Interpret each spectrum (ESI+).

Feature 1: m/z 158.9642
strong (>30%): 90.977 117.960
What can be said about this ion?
Reads as inorganic or metal-containing ion. Elutes at 10.3 min.

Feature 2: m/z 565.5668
strong (>30%): 282.279 [C18H36NO+] 310.310 [C20H40NO+]
medium (5-30%): 60.060 65.913 183.916 209.971 281.294 299.305 [C18H39N2O+] 309.327 [C20H41N2+] 327.339
weak (<5%): 59.041
What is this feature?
[M+H]+ of C36H72N2O2; probably N-[2-(hexadecanoylamino)ethyl]octadecanamide, CCCCCCCCCCCCCCCCCC(=O)NCCNC(=O)CCCCCCCCCCCCCCC or a near isomer. Likely class: Fatty Acyls. Elutes at 10.5 min.
Ranked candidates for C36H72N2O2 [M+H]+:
  0.73 N-[2-(hexadecanoylamino)ethyl]octadecanamide, CCCCCCCCCCCCCCCCCC(=O)NCCNC(=O)CCCCCCCCCCCCCCC
  0.27 other

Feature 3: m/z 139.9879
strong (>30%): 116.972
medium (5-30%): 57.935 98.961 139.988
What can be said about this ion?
Reads as inorganic or metal-containing ion. Elutes at 10.6 min.

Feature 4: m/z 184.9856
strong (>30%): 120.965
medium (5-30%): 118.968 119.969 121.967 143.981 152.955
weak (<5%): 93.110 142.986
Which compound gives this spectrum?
Reads as inorganic or metal-containing ion. Elutes at 10.6 min.

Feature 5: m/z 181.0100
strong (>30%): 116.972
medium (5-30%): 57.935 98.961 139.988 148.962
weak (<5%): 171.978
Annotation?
Reads as inorganic or metal-containing ion. Elutes at 10.6 min.

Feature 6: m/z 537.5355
strong (>30%): 282.279 [C18H36NO+]
medium (5-30%): 143.104 237.068 266.335 277.731 281.294 [C18H37N2+] 299.305 509.319
weak (<5%): 59.993
What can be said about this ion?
Tentatively N-[2-(hexadecanoylamino)ethyl]hexadecanamide, CCCCCCCCCCCCCCCC(=O)NCCNC(=O)CCCCCCCCCCCCCCC or a related isomer (C34H68N2O2, [M+H]+). Elutes at 11.0 min.
Ranked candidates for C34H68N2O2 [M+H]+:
  0.48 N-[2-(hexadecanoylamino)ethyl]hexadecanamide, CCCCCCCCCCCCCCCC(=O)NCCNC(=O)CCCCCCCCCCCCCCC
  0.04 2-hexyl-N-[2-(2-hexyldecanoylamino)ethyl]decanamide, CCCCCCCCC(CCCCCC)C(=O)NCCNC(=O)C(CCCCCC)CCCCCCCC
  0.48 other

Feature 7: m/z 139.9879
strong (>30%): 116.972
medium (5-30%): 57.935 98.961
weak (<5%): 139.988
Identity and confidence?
Reads as inorganic or metal-containing ion. Elutes at 11.1 min.

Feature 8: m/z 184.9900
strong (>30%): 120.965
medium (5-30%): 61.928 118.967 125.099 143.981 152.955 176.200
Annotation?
Reads as inorganic or metal-containing ion. Elutes at 11.1 min.

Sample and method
Organism: Mus musculus
MS platform: Q Exactive
Study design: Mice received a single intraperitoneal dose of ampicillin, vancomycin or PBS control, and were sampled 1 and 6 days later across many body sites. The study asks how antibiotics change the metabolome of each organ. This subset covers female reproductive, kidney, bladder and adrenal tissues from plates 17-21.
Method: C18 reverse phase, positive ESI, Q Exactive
Material: kidney
Extract: methanol-water (1:1)
Sex: female
Data set: ABX 3D Mouse Plates 17-21
